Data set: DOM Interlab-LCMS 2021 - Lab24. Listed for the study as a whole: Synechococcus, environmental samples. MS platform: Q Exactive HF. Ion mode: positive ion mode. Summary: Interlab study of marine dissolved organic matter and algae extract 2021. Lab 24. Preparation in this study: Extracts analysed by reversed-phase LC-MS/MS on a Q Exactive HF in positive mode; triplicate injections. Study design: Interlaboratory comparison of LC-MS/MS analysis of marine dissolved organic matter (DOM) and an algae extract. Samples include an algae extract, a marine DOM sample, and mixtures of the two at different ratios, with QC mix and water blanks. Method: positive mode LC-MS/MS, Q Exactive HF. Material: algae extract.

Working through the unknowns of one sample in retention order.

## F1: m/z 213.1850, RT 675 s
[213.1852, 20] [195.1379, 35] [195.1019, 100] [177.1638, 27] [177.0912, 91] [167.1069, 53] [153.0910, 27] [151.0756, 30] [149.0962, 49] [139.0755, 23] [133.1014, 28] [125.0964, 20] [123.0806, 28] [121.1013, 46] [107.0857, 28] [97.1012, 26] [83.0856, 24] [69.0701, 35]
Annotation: Ion formula C13H25O2+; adduct and structure open.

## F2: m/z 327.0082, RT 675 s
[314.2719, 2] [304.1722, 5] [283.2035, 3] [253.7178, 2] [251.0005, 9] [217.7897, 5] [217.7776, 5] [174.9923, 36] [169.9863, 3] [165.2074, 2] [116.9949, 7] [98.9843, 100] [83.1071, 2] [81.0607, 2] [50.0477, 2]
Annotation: Best ion formula, uncertain: C9H19Cl3O4P+. Class: Organic phosphoric acids and derivatives. This scan alone may not settle the call. Confidence 0.86.
Candidates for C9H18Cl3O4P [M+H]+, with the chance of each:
- 0.28 Tris(1-chloro-2-propyl)phosphate, CC(CCl)OP(=O)(OC(C)CCl)OC(C)CCl
- 0.03 Tris(2-chloropropyl) phosphate, CC(Cl)COP(=O)(OCC(C)Cl)OCC(C)Cl
- 0.69 none of these

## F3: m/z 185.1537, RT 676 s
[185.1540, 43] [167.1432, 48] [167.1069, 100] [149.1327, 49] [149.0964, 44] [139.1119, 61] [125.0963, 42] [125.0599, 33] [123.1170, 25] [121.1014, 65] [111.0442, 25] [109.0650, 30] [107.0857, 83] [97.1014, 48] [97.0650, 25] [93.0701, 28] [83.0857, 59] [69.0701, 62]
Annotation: Ion formula C11H21O2+; adduct and structure open. Confidence 1.00.
Annotated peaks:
- 185.1540 C11H21O2+ precursor
- 167.1432 C11H19O+ loss of H2O
- 149.1327 C11H17+ loss of 2 H2O
- 139.1119 C9H15O+ loss of C2H6O
- 125.0963 C8H13O+ loss of C3H8O
- 123.1170 C9H15+ loss of C2H6O2
- 107.0857 C8H11+ loss of C3H10O2
- 97.1014 C7H13+ loss of C4H8O2
- 97.0650 C6H9O+ loss of C5H12O
- 93.0701 C7H9+ loss of C4H12O2
- 83.0857 C6H11+
- 69.0701 C5H9+

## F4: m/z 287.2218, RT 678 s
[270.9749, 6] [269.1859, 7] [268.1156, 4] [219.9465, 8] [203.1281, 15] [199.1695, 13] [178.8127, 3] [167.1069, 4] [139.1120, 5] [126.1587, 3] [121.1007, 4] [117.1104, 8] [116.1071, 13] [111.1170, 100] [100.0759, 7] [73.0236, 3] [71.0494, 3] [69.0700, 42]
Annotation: Tentatively 2,2,4-Trimethyl-1,3-pentadienol diisobutyrate, CC(C)C(=O)OCC(C)(C)C(OC(=O)C(C)C)C(C)C or a related isomer (C16H30O4, [M+H]+). Class: Carboxylic acids and derivatives. Confidence 0.69.
Candidates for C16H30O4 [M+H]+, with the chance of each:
- 0.43 2,2,4-Trimethyl-1,3-pentadienol diisobutyrate, CC(C)C(=O)OCC(C)(C)C(OC(=O)C(C)C)C(C)C
- 0.57 none of these
Annotated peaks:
- 203.1281 C10H19O4+ loss of C6H12
- 199.1695 C12H23O2+ loss of C4H8O2
- 139.1120 C9H15O+
- 111.1170 C8H15+
- 69.0700 C5H9+

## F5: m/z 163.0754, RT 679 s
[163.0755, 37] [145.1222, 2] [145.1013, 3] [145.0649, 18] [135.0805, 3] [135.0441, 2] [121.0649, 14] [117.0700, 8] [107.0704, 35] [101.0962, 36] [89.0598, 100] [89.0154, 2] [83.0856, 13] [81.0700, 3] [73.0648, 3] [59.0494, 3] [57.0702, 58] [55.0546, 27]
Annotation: Ion formula C10H11O2+; adduct and structure open.

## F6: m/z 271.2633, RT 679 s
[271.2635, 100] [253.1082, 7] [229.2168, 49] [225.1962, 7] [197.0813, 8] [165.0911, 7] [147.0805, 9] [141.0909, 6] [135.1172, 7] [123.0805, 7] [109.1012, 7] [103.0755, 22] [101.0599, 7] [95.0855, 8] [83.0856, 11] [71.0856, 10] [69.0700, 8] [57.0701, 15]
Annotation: Tentatively Propyl tetradecanoate, CCCCCCCCCCCCCC(=O)OCCC or a related isomer (C17H34O2, [M+H]+). Class: Fatty Acyls. Confidence 0.51.
Candidates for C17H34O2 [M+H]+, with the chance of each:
- 0.30 Isopropyl myristate, CCCCCCCCCCCCCC(=O)OC(C)C
- 0.08 Propyl tetradecanoate, CCCCCCCCCCCCCC(=O)OCCC
- 0.06 FA 17:0, CCCCCCCCCCCCCCCCC(=O)O
- 0.56 none of these
Annotated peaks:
- 271.2635 C17H35O2+ precursor
- 229.2168 C14H29O2+ loss of C3H6
- 135.1172 C10H15+
- 109.1012 C8H13+
- 103.0755 C5H11O2+
- 101.0599 C5H9O2+
- 95.0855 C7H11+
- 83.0856 C6H11+
- 71.0856 C5H11+
- 69.0700 C5H9+
- 57.0701 C4H9+

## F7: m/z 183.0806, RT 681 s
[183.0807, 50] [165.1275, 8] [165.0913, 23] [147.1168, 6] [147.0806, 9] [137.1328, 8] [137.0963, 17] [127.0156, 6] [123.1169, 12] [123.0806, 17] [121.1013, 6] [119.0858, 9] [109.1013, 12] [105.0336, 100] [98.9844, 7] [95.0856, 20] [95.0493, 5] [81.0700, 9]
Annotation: Tentatively Benzophenone, O=C(c1ccccc1)c1ccccc1 or a related isomer (C13H10O, [M+H]+).

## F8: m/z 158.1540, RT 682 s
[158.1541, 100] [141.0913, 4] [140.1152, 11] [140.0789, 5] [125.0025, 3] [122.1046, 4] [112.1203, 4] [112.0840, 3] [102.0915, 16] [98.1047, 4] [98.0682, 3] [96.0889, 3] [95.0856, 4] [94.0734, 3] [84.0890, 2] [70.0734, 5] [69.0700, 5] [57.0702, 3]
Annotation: Likely formula C9H19NO ([M+H]+, ion C9H20NO+).

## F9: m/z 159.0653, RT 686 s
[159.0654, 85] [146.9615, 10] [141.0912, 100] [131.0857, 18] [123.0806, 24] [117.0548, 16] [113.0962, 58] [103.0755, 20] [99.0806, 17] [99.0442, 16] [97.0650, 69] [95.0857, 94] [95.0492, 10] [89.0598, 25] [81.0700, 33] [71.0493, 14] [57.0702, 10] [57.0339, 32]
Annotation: Likely formula C7H10O4 ([M+H]+, ion C7H11O4+).

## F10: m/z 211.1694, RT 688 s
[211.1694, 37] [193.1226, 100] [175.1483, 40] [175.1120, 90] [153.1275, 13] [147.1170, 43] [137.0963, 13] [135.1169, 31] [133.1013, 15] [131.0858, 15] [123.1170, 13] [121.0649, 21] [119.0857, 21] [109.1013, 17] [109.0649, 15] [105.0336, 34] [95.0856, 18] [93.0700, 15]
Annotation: Likely formula C13H22O2 ([M+H]+, ion C13H23O2+).

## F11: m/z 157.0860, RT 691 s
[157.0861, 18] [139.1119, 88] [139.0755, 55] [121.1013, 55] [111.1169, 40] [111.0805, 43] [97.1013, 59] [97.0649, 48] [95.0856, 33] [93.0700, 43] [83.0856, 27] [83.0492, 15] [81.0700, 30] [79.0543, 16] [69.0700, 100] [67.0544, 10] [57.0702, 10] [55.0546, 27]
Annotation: Likely formula C8H12O3 ([M+H]+, ion C8H13O3+). Confidence 0.76.
Annotated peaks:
- 157.0861 C8H13O3+ precursor
- 139.0755 C8H11O2+ loss of H2O
- 111.0805 C7H11O+ loss of CH2O2
- 97.0649 C6H9O+ loss of C2H4O2
- 95.0856 C7H11+ loss of CH2O3
- 93.0700 C7H9+ loss of CH2O2 + H2O
- 83.0856 C6H11+ loss of C2H2O3
- 83.0492 C5H7O+ loss of C3H6O2
- 81.0700 C6H9+ loss of C2H4O3
- 79.0543 C6H7+ loss of C2H6O3
- 69.0700 C5H9+ loss of C3H4O3
- 67.0544 C5H7+ loss of C3H6O3
- 57.0702 C4H9+
- 55.0546 C4H7+

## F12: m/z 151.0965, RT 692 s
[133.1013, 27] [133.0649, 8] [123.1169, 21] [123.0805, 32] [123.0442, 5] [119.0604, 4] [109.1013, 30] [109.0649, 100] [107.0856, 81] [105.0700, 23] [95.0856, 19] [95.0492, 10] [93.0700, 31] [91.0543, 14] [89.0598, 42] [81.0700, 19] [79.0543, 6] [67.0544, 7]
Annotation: Likely formula C6H14O4 ([M+H]+, ion C6H15O4+). Some main peaks are unassigned, so the spectrum may be mixed.

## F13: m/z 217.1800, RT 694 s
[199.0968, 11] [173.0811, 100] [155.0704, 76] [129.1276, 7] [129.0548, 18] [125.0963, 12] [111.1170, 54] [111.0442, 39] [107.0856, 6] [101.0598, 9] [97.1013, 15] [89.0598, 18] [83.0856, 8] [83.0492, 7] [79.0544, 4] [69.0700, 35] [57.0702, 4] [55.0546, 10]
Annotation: Likely formula C12H24O3 ([M+H]+, ion C12H25O3+).

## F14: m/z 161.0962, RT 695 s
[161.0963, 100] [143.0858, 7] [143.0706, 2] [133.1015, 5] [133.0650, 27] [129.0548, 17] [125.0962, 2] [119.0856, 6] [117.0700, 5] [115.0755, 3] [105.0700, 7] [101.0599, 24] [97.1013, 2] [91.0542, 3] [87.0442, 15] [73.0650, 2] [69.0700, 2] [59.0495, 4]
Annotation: Ion formula C11H13O+; adduct and structure open.

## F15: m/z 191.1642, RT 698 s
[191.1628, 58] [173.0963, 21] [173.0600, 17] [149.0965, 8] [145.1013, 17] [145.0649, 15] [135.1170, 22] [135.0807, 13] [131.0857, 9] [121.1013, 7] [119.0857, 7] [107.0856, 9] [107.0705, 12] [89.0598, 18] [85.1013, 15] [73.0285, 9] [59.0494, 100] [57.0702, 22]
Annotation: Small ions: 107.0705 C4H11O3+, 89.0598 C4H9O2+, 85.1013 C6H13+, 59.0494 C3H7O+, 57.0702 C4H9+. Possible markers: 89.0598 (polyethylene glycol unit). Candidate ion formulas, none certain: C10H23O3+ (59% of fragment height). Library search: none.

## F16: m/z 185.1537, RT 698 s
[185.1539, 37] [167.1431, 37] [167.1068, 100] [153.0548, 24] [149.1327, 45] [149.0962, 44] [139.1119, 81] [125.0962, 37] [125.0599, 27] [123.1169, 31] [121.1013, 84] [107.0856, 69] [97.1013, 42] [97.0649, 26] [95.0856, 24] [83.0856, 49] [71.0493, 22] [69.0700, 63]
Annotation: Ion formula C11H21O2+; adduct and structure open. Confidence 1.00.
Annotated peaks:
- 185.1539 C11H21O2+ precursor
- 167.1431 C11H19O+ loss of H2O
- 149.1327 C11H17+ loss of 2 H2O
- 139.1119 C9H15O+ loss of C2H6O
- 125.0962 C8H13O+ loss of C3H8O
- 123.1169 C9H15+ loss of C2H6O2
- 107.0856 C8H11+ loss of C3H10O2
- 97.1013 C7H13+ loss of C4H8O2
- 97.0649 C6H9O+ loss of C5H12O
- 95.0856 C7H11+ loss of C4H10O2
- 83.0856 C6H11+
- 71.0493 C4H7O+
- 69.0700 C5H9+

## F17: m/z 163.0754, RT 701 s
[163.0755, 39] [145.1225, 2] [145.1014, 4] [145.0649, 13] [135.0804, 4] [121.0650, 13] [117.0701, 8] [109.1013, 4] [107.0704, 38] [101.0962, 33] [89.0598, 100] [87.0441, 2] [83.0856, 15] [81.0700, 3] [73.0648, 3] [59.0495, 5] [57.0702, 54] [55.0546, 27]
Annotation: Ion formula C10H11O2+; adduct and structure open.

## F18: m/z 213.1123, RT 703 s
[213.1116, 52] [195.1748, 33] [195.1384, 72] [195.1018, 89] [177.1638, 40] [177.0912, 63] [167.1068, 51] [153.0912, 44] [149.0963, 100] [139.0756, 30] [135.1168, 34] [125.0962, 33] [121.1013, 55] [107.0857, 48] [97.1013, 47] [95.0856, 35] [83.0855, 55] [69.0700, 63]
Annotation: Likely formula C11H16O4 ([M+H]+, ion C11H17O4+). Confidence 0.84.
Annotated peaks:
- 213.1116 C11H17O4+ precursor
- 195.1018 C11H15O3+ loss of H2O
- 177.0912 C11H13O2+ loss of 2 H2O
- 167.1068 C10H15O2+ loss of CH2O2
- 153.0912 C9H13O2+ loss of C2H4O2
- 149.0963 C10H13O+ loss of CH2O2 + H2O
- 139.0756 C8H11O2+ loss of C3H6O2
- 135.1168 C10H15+ loss of CH2O4
- 125.0962 C8H13O+ loss of C3H4O3
- 107.0857 C8H11+
- 97.1013 C7H13+
- 95.0856 C7H11+
- 83.0855 C6H11+
- 69.0700 C5H9+

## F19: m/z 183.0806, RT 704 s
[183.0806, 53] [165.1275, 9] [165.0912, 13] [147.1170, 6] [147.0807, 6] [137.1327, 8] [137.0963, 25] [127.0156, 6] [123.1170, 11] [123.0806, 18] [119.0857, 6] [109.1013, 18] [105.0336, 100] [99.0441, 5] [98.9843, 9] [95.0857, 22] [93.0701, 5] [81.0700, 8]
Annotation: Tentatively Benzophenone, O=C(c1ccccc1)c1ccccc1 or a related isomer (C13H10O, [M+H]+).

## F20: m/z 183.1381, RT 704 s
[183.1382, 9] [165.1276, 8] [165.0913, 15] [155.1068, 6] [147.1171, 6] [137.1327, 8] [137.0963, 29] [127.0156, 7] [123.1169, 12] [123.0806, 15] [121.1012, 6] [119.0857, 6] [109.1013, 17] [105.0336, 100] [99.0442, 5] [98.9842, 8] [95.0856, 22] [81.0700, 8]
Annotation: Likely formula C11H18O2 ([M+H]+, ion C11H19O2+).

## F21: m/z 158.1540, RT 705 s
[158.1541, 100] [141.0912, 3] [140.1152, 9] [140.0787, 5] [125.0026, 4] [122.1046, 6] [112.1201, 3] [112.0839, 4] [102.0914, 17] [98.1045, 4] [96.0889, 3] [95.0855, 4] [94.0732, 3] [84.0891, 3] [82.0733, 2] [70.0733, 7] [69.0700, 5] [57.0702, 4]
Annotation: Likely formula C9H19NO ([M+H]+, ion C9H20NO+).

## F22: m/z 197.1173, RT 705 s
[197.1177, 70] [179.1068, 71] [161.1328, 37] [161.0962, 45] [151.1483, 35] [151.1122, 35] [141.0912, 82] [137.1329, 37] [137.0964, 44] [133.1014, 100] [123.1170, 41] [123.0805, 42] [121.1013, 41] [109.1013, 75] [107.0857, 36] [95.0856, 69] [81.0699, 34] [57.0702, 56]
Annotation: Likely formula C11H16O3 ([M+H]+, ion C11H17O3+). Confidence 0.85.
Candidates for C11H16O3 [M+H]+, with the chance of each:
- 0.13 Loliolide, CC1(C)CC(O)CC2(C)OC(=O)C=C12
- 0.05 CC12COC3(C(=O)O)CC1CCC32C
- 0.03 3-heptylfuran-2,5-dione, CCCCCCCC1=CC(=O)OC1=O
- 0.79 none of these
Annotated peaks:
- 197.1177 C11H17O3+ precursor
- 179.1068 C11H15O2+ loss of H2O
- 161.0962 C11H13O+ loss of 2 H2O
- 151.1122 C10H15O+ loss of CH2O2
- 141.0912 C8H13O2+ loss of C3H4O
- 137.0964 C9H13O+ loss of C2H4O2
- 133.1014 C10H13+ loss of CH2O2 + H2O
- 123.1170 C9H15+ loss of C2H2O3
- 123.0805 C8H11O+ loss of C3H6O2
- 109.1013 C8H13+ loss of C3H4O3
- 107.0857 C8H11+ loss of C3H6O3
- 95.0856 C7H11+
- 81.0699 C6H9+
- 57.0702 C4H9+

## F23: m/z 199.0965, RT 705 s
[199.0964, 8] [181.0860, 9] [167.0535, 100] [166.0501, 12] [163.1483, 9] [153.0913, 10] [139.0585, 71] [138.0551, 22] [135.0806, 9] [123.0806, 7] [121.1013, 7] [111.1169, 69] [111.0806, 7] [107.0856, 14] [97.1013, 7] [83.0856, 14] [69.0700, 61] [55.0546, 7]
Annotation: Likely formula C10H14O4 ([M+H]+, ion C10H15O4+). Some main peaks are unassigned, so the spectrum may be mixed.

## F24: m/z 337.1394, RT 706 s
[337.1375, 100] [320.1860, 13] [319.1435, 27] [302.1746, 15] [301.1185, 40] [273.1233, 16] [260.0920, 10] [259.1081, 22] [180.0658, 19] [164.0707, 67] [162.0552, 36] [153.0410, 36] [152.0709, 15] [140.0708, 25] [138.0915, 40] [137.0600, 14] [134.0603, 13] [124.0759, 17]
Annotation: Precursor loses 2 H2O to 301.1185, CH2O2 + H2O to 273.1233, C8H13NO5 to 134.0603. Small ions: 152.0709 C8H10NO2+, 140.0708 C7H10NO2+, 138.0915 C8H12NO+, 137.0600 C8H9O2+, 124.0759 C7H10NO+. Candidate ion formulas, none certain: C16H21N2O6+ (76% of fragment height). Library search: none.

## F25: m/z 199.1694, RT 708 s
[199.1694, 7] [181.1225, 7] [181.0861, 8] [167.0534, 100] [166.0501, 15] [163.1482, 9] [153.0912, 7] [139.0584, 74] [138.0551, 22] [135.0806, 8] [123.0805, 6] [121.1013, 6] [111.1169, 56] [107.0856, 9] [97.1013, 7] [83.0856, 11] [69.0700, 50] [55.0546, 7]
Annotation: Likely formula C12H22O2 ([M+H]+, ion C12H23O2+). Some main peaks are unassigned, so the spectrum may be mixed.
